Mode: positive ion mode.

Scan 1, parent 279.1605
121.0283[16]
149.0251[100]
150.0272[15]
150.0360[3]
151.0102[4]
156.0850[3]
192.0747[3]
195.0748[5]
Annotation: Likely formula C16H22O4 ([M+H]+, ion C16H23O4+). A better scan would help confirm this. Retention 1.3 min. Energy setting: 20.
Chance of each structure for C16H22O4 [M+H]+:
Dibutyl phthalate, CCCCOC(=O)c1ccccc1C(=O)OCCCC: 0.30
Diisobutyl phthalate, CC(C)COC(=O)c1ccccc1C(=O)OCC(C)C: 0.04
Octyl hydrogen phthalate, CCCCCCCCOC(=O)c1ccccc1C(=O)O: 0.04
other: 0.62
Peak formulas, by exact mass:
149.0251 C8H5O3+
121.0283 C7H5O2+

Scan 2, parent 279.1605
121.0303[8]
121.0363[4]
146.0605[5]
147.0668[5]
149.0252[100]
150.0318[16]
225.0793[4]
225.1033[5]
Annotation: Best ion formula, uncertain: C16H23O4+. Likely class: Benzene and substituted derivatives. Retention 1.3 min. Energy setting: 20.
Chance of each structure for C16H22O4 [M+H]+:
Dibutyl phthalate, CCCCOC(=O)c1ccccc1C(=O)OCCCC: 0.27
Diisobutyl phthalate, CC(C)COC(=O)c1ccccc1C(=O)OCC(C)C: 0.06
other: 0.67
Peak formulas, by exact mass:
149.0252 C8H5O3+
147.0668 C6H11O4+
121.0303 C7H5O2+

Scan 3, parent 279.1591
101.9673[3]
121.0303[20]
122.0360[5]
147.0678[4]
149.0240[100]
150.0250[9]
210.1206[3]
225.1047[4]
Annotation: Likely formula C16H22O4 ([M+H]+, ion C16H23O4+). Likely class: Benzene and substituted derivatives. A better scan would help confirm this. Retention 1.3 min. Energy setting: 20.
Chance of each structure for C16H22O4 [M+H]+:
Dibutyl phthalate, CCCCOC(=O)c1ccccc1C(=O)OCCCC: 0.32
Diisobutyl phthalate, CC(C)COC(=O)c1ccccc1C(=O)OCC(C)C: 0.08
Octyl hydrogen phthalate, CCCCCCCCOC(=O)c1ccccc1C(=O)O: 0.04
Butyl isobutyl phthalate, CCCCOC(=O)c1ccccc1C(=O)OCC(C)C: 0.03
other: 0.53
Peak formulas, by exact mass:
149.0240 C8H5O3+
121.0303 C7H5O2+

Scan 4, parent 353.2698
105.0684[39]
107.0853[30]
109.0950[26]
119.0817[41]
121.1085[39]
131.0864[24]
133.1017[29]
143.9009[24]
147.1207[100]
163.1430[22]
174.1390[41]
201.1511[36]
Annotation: Best ion formula, uncertain: C21H37O4+. A better scan would help confirm this. Much of the strong signal is not assigned to this ion. Retention 1.6 min. Energy setting: 20.

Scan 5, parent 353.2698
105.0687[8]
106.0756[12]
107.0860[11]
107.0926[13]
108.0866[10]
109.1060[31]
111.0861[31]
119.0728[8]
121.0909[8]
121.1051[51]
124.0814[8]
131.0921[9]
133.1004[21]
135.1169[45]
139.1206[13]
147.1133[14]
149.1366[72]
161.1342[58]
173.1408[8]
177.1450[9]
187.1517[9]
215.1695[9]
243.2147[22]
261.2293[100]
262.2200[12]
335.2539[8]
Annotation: Best ion formula, uncertain: C21H37O4+. Much of the strong signal is not assigned to this ion. Retention 1.6 min. Energy setting: 20.

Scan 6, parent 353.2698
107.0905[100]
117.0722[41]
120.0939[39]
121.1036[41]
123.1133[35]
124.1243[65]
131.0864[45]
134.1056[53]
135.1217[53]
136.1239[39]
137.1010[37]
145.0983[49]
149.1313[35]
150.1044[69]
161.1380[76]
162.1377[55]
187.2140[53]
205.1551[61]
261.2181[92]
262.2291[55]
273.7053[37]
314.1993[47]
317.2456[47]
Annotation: Composition C21H37O4+; not identified further. A better scan would help confirm this. Much of the strong signal is not assigned to this ion. Retention 1.6 min. Energy setting: 20.

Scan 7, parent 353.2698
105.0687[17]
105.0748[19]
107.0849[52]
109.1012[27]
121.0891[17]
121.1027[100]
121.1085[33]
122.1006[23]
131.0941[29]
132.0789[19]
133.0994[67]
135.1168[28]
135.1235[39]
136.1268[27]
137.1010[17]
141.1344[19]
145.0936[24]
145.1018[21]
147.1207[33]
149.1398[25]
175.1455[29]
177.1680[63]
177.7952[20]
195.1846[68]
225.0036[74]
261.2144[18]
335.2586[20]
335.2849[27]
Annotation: Composition C21H37O4+; not identified further. A better scan would help confirm this. Much of the strong signal is not assigned to this ion. Retention 1.6 min. Energy setting: 20.

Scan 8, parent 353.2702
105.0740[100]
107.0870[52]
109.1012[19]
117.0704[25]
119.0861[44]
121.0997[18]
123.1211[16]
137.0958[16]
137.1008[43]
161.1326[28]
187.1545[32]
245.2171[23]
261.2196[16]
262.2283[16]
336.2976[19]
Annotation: Likely formula C21H36O4 ([M+H]+, ion C21H37O4+). A better scan would help confirm this. Retention 1.6 min. Energy setting: 20.
Peak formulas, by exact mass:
261.2196 C18H29O+ (loss of C3H8O3)
161.1326 C12H17+
137.0958 C9H13O+
119.0861 C9H11+
117.0704 C9H9+
109.1012 C8H13+
107.0870 C8H11+

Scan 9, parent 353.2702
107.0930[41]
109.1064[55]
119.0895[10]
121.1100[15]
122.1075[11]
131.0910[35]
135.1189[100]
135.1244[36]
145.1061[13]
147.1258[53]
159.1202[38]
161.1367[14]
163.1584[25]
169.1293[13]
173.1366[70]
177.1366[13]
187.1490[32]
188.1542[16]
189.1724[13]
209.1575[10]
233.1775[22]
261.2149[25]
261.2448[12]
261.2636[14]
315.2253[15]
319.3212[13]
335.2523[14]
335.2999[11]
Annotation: Best ion formula, uncertain: C21H37O4+. The call may need more than this one scan. Much of the strong signal is not assigned to this ion. Retention 1.6 min. Energy setting: 20.

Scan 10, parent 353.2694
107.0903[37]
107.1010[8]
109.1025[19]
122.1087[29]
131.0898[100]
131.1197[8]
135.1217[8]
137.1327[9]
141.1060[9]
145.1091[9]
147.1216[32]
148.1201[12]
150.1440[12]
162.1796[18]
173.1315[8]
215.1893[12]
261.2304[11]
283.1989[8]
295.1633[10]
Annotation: Composition C21H37O4+; not identified further. A better scan would help confirm this. Much of the strong signal is not assigned to this ion. Retention 1.6 min. Energy setting: 20.

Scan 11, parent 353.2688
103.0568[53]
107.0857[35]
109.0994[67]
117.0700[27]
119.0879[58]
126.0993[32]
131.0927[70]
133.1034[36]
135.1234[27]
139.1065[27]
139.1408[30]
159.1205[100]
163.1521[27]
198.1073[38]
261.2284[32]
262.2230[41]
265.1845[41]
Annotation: Composition C21H37O4+; not identified further. A better scan would help confirm this. Much of the strong signal is not assigned to this ion. Retention 1.6 min. Energy setting: 20.

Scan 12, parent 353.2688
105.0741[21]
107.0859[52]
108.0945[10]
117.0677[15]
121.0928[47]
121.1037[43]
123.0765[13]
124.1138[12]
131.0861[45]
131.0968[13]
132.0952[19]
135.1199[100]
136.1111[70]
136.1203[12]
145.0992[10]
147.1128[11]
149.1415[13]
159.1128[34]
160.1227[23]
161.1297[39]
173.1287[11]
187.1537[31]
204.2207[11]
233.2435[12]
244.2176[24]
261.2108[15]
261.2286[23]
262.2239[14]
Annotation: Composition C21H37O4+; not identified further. A better scan would help confirm this. Much of the strong signal is not assigned to this ion. Retention 1.6 min. Energy setting: 20.

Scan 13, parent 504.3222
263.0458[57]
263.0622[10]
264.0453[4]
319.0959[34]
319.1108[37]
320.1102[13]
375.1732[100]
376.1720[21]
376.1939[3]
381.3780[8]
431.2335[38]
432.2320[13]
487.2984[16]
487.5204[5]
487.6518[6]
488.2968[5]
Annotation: Best ion formula, uncertain: C29H47NO4P+. Retention 1.8 min. Energy setting: 20.
Chance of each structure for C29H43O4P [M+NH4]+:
CC(C)(C)c1cc2c(c(C(C)(C)C)c1)OP(=O)(O)Oc1c(cc(C(C)(C)C)cc1C(C)(C)C)C2: 0.45
other: 0.55
Peak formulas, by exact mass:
488.2968 C28H43NO4P+ (loss of CH4)
487.2984 C29H44O4P+ (loss of NH3)
432.2320 C24H35NO4P+ (loss of C5H12)
431.2335 C25H36O4P+ (loss of C4H11N)
375.1732 C21H28O4P+
319.1108 C17H20O4P+
263.0458 C13H12O4P+

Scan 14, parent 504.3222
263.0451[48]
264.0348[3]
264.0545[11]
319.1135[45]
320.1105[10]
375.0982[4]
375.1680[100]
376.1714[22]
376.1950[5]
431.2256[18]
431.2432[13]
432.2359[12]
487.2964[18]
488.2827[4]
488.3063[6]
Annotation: Likely formula C29H43O4P ([M+NH4]+, ion C29H47NO4P+). This ion alone may not settle the call. Retention 1.8 min. Energy setting: 20.
Peak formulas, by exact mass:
487.2964 C29H44O4P+ (loss of NH3)
375.1680 C21H28O4P+
263.0451 C13H12O4P+

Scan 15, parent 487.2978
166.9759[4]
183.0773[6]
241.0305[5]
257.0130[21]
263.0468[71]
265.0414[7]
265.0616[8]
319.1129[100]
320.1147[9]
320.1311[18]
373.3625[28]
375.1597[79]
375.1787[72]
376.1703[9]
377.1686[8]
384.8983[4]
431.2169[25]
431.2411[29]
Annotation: Best ion formula, uncertain: C29H44O4P+. A better scan would help confirm this. Much of the strong signal is not assigned to this ion. Retention 1.8 min. Energy setting: 20.

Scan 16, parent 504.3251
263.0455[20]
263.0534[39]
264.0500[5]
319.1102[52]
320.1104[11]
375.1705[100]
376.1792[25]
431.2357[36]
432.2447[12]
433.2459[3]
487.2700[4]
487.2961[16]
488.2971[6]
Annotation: Tentatively CC(C)(C)c1cc2c(c(C(C)(C)C)c1)OP(=O)(O)Oc1c(cc(C(C)(C)C)cc1C(C)(C)C)C2 (C29H43O4P, [M+NH4]+). Retention 1.8 min. Energy setting: 20.
Chance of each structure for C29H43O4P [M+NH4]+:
CC(C)(C)c1cc2c(c(C(C)(C)C)c1)OP(=O)(O)Oc1c(cc(C(C)(C)C)cc1C(C)(C)C)C2: 0.59
other: 0.41
Peak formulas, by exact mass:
487.2961 C29H44O4P+ (loss of NH3)
431.2357 C25H36O4P+ (loss of C4H11N)
375.1705 C21H28O4P+
319.1102 C17H20O4P+
263.0455 C13H12O4P+

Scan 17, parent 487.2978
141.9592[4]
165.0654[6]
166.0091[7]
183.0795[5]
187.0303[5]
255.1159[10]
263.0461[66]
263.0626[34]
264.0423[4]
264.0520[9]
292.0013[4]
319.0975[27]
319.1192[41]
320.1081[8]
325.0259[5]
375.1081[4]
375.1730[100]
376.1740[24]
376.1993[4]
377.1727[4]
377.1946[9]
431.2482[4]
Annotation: Tentatively CC(C)(C)c1cc2c(c(C(C)(C)C)c1)OP(=O)(O)Oc1c(cc(C(C)(C)C)cc1C(C)(C)C)C2 (C29H43O4P, [M+H]+). A better scan would help confirm this. Retention 1.8 min. Energy setting: 20.
Chance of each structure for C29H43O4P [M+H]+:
CC(C)(C)c1cc2c(c(C(C)(C)C)c1)OP(=O)(O)Oc1c(cc(C(C)(C)C)cc1C(C)(C)C)C2: 0.53
other: 0.47
Peak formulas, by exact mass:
375.1730 C21H28O4P+

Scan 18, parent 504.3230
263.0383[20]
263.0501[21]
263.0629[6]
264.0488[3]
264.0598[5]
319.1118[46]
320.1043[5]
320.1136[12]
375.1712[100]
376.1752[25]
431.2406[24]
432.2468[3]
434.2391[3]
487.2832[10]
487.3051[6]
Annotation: Tentatively CC(C)(C)c1cc2c(c(C(C)(C)C)c1)OP(=O)(O)Oc1c(cc(C(C)(C)C)cc1C(C)(C)C)C2 (C29H43O4P, [M+NH4]+). Retention 1.8 min. Energy setting: 20.
Chance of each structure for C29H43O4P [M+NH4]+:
CC(C)(C)c1cc2c(c(C(C)(C)C)c1)OP(=O)(O)Oc1c(cc(C(C)(C)C)cc1C(C)(C)C)C2: 0.59
other: 0.41
Peak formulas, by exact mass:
375.1712 C21H28O4P+
320.1043 C16H19NO4P+
319.1118 C17H20O4P+

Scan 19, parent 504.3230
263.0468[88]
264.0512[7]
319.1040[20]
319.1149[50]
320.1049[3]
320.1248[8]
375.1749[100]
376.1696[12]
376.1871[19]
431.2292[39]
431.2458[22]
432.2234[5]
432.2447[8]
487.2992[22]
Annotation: Likely formula C29H43O4P ([M+NH4]+, ion C29H47NO4P+). This ion alone may not settle the call. Retention 1.8 min. Energy setting: 20.
Peak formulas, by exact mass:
487.2992 C29H44O4P+ (loss of NH3)
376.1696 C20H27NO4P+
375.1749 C21H28O4P+

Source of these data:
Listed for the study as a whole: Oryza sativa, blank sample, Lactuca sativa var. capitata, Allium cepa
Mass spectrometer: Waters Xevo G2 Q-Tof
This injection: tissue: leaf, stem; cultivar: Wizard; organism: Lactuca sativa var. capitata; growth med: soil (promix and vermiculite)
Study: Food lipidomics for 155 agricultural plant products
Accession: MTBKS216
